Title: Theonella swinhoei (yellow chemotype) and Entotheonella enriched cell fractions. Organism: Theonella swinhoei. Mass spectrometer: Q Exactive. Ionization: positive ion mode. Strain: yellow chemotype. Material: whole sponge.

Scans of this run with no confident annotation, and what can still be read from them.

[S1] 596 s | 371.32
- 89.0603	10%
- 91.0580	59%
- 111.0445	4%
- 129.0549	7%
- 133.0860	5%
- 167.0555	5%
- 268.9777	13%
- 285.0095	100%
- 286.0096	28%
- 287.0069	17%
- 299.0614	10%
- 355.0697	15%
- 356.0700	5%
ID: Reads as siloxane background ion. Estimated probability 0.95.

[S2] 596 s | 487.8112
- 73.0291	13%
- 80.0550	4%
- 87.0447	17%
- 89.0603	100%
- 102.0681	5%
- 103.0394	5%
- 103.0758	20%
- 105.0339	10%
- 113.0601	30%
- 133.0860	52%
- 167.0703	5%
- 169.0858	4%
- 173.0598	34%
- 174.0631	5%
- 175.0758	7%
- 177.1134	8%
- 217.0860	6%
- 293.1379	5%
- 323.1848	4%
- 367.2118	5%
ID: Fragments with one fitting formula: 113.0601 C6H9O2+, 103.0758 C5H11O2+, 103.0394 C4H7O3+, 89.0603 C4H9O2+, 87.0447 C4H7O2+, 73.0291 C3H5O2+. Often a marker: 89.0603 (polyethylene glycol unit); isomers are possible.

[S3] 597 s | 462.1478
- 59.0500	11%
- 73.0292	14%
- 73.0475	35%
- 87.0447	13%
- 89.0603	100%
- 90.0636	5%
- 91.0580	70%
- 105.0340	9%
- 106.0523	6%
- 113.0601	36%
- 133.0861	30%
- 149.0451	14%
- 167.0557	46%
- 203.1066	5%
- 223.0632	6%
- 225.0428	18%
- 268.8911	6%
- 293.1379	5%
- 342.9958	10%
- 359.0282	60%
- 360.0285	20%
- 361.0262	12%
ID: Reads as siloxane background ion. Estimated probability 0.95.

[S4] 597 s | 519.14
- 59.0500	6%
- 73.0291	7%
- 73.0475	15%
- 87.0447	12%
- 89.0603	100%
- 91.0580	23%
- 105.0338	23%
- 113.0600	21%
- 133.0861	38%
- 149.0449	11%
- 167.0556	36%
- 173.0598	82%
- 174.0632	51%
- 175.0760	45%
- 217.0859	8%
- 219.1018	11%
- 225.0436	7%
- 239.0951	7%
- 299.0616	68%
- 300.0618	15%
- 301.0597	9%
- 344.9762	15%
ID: Reads as metal adduct ion. Estimated probability 0.79.

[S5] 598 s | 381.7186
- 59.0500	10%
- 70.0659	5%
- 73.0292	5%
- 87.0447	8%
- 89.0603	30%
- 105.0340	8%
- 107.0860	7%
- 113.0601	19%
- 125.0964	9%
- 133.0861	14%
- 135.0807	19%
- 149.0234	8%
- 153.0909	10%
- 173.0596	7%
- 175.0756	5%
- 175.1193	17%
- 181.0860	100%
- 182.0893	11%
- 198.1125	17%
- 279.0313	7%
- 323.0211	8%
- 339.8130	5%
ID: Fragments with one fitting formula: 135.0807 C9H11O+, 125.0964 C8H13O+, 113.0601 C6H9O2+, 107.0860 C8H11+, 89.0603 C4H9O2+, 87.0447 C4H7O2+, 59.0500 C3H7O+. Often a marker: 89.0603 (polyethylene glycol unit); isomers are possible.

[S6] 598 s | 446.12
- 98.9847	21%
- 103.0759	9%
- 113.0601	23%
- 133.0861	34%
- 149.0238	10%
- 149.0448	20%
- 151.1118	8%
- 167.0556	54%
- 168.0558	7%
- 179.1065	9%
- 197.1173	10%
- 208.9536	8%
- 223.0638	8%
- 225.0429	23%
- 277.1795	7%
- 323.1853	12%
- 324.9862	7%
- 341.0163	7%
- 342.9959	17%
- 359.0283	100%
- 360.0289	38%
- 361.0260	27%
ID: Reads as siloxane background ion. Estimated probability 0.95.

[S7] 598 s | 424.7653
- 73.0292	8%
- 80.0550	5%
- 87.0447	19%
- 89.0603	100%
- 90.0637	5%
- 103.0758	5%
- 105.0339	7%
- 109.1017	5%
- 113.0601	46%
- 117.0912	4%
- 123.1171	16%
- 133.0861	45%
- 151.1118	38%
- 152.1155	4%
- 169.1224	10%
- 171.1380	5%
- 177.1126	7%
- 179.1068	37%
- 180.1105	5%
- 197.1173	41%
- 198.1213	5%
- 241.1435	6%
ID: Fragments with one fitting formula: 123.1171 C9H15+, 113.0601 C6H9O2+, 89.0603 C4H9O2+, 87.0447 C4H7O2+, 73.0292 C3H5O2+. Often a marker: 89.0603 (polyethylene glycol unit); isomers are possible.

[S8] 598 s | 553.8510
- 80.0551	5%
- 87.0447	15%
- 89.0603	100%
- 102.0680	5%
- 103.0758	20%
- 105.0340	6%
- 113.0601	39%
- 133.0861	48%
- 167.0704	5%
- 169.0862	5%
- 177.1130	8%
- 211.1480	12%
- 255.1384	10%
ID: Fragments with one fitting formula: 113.0601 C6H9O2+, 103.0758 C5H11O2+, 89.0603 C4H9O2+, 87.0447 C4H7O2+. Often a marker: 89.0603 (polyethylene glycol unit); isomers are possible.

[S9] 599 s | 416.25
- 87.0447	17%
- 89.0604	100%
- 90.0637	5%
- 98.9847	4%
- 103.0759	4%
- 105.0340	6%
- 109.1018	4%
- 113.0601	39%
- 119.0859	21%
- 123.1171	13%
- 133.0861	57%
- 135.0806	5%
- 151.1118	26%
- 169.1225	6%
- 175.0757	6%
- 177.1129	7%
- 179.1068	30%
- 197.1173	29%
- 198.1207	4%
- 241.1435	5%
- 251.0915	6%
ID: Fragments with one fitting formula: 123.1171 C9H15+, 119.0859 C9H11+, 113.0601 C6H9O2+, 89.0604 C4H9O2+, 87.0447 C4H7O2+. Often a marker: 89.0604 (polyethylene glycol unit); isomers are possible.

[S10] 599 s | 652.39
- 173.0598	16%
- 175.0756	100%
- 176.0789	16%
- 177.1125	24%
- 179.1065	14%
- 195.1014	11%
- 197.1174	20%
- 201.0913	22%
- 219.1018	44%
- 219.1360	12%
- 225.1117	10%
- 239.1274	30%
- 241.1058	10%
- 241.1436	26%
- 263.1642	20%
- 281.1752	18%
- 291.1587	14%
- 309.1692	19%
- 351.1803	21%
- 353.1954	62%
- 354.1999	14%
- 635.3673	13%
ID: Unknown.

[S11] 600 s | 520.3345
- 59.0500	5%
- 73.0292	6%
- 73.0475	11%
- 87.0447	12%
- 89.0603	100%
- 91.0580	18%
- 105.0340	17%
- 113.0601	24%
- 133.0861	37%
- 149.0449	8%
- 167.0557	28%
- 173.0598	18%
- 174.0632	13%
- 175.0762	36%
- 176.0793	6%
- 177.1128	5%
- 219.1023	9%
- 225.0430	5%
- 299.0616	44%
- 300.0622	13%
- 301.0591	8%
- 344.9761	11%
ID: Fragments with one fitting formula: 113.0601 C6H9O2+, 89.0603 C4H9O2+, 87.0447 C4H7O2+, 73.0292 C3H5O2+, 59.0500 C3H7O+. Often a marker: 89.0603 (polyethylene glycol unit); isomers are possible.

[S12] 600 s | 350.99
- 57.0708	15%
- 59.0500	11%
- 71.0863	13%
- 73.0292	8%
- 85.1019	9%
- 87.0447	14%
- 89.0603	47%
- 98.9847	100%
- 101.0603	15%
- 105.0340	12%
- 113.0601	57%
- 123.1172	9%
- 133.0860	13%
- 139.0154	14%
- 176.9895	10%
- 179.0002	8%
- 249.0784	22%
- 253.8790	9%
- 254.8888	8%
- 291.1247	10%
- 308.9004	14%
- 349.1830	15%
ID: Fragments with one fitting formula: 123.1172 C9H15+, 113.0601 C6H9O2+, 101.0603 C5H9O2+, 89.0603 C4H9O2+, 87.0447 C4H7O2+, 85.1019 C6H13+, 73.0292 C3H5O2+, 71.0863 C5H11+, 59.0500 C3H7O+. Often a marker: 89.0603 (polyethylene glycol unit); isomers are possible.

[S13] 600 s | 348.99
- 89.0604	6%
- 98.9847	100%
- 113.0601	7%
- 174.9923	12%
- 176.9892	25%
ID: Fragments with one fitting formula: 113.0601 C6H9O2+, 89.0604 C4H9O2+.

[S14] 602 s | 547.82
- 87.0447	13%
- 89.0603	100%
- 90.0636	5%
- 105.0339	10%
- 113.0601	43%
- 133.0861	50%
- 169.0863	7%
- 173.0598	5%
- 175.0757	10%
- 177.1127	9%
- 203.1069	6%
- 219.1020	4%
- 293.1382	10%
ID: Fragments with one fitting formula: 113.0601 C6H9O2+, 89.0603 C4H9O2+, 87.0447 C4H7O2+. Often a marker: 89.0603 (polyethylene glycol unit); isomers are possible.

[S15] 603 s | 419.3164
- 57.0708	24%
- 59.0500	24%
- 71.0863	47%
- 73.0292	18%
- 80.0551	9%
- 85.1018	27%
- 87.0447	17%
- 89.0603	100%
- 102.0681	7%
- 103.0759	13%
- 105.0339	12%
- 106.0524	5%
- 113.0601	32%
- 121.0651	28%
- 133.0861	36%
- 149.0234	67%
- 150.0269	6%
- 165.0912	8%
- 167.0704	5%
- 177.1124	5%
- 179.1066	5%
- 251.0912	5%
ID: Fragments with one fitting formula: 121.0651 C8H9O+, 113.0601 C6H9O2+, 103.0759 C5H11O2+, 89.0603 C4H9O2+, 87.0447 C4H7O2+, 85.1018 C6H13+, 73.0292 C3H5O2+, 71.0863 C5H11+, 59.0500 C3H7O+. Often a marker: 89.0603 (polyethylene glycol unit); isomers are possible.

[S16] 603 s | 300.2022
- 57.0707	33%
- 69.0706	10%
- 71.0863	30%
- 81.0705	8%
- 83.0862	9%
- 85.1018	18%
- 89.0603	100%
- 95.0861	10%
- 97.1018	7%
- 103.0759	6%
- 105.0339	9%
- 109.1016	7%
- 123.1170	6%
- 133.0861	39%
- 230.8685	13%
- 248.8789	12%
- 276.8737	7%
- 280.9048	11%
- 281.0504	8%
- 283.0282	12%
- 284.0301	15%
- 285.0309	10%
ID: Fragments with one fitting formula: 97.1018 C7H13+, 95.0861 C7H11+, 89.0603 C4H9O2+, 85.1018 C6H13+, 83.0862 C6H11+, 81.0705 C6H9+, 71.0863 C5H11+, 69.0706 C5H9+. Often a marker: 89.0603 (polyethylene glycol unit); isomers are possible.

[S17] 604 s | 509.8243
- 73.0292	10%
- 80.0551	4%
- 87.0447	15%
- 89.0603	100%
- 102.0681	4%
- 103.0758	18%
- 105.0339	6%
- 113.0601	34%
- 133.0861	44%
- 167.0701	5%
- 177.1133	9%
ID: Fragments with one fitting formula: 113.0601 C6H9O2+, 103.0758 C5H11O2+, 89.0603 C4H9O2+, 87.0447 C4H7O2+, 73.0292 C3H5O2+. Often a marker: 89.0603 (polyethylene glycol unit); isomers are possible.

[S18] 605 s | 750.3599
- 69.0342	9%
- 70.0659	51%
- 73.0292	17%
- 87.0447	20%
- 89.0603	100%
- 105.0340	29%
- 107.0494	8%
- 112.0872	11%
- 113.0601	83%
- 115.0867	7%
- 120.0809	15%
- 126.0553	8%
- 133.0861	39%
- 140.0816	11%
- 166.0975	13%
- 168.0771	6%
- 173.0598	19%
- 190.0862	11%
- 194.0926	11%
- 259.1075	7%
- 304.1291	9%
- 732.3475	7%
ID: Fragments with one fitting formula: 168.0771 C7H10N3O2+, 126.0553 C6H8NO2+, 120.0809 C8H10N+, 115.0867 C5H11N2O+, 113.0601 C6H9O2+, 112.0872 C5H10N3+, 107.0494 C7H7O+, 89.0603 C4H9O2+, 87.0447 C4H7O2+, 73.0292 C3H5O2+, 70.0659 C4H8N+, 69.0342 C4H5O+. Often a marker: 89.0603 (polyethylene glycol unit), 70.0659 (proline immonium); isomers are possible.

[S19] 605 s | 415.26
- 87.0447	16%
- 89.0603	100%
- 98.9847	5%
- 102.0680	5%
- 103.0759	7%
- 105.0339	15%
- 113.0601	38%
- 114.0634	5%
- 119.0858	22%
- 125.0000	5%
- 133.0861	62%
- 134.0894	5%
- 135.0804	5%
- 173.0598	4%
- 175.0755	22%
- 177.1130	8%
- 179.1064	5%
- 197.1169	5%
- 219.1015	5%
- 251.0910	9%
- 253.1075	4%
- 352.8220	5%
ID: Fragments with one fitting formula: 119.0858 C9H11+, 113.0601 C6H9O2+, 103.0759 C5H11O2+, 89.0603 C4H9O2+, 87.0447 C4H7O2+. Often a marker: 89.0603 (polyethylene glycol unit); isomers are possible.

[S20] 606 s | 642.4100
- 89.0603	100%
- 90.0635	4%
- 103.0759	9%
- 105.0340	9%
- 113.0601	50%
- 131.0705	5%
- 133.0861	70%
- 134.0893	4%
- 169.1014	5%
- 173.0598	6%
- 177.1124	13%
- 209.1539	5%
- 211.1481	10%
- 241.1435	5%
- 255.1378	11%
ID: Fragments with one fitting formula: 113.0601 C6H9O2+, 103.0759 C5H11O2+, 89.0603 C4H9O2+. Often a marker: 89.0603 (polyethylene glycol unit); isomers are possible.

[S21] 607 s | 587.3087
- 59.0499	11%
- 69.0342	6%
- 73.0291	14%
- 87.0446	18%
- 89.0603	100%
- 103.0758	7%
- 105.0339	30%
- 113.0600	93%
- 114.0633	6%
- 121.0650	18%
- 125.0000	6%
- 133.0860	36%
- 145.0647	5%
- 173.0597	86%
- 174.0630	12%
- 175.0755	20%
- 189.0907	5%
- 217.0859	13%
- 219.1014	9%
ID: Fragments with one fitting formula: 121.0650 C8H9O+, 113.0600 C6H9O2+, 103.0758 C5H11O2+, 89.0603 C4H9O2+, 87.0446 C4H7O2+, 73.0291 C3H5O2+, 69.0342 C4H5O+, 59.0499 C3H7O+. Often a marker: 89.0603 (polyethylene glycol unit); isomers are possible.

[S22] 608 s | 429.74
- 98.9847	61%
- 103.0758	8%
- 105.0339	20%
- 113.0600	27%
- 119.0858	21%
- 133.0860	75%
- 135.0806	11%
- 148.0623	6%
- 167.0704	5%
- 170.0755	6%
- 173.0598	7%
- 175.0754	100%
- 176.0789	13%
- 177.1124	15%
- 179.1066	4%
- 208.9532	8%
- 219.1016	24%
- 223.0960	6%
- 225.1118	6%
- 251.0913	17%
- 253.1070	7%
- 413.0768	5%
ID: Fragments with one fitting formula: 148.0623 C6H6N5+, 119.0858 C9H11+, 113.0600 C6H9O2+, 103.0758 C5H11O2+.
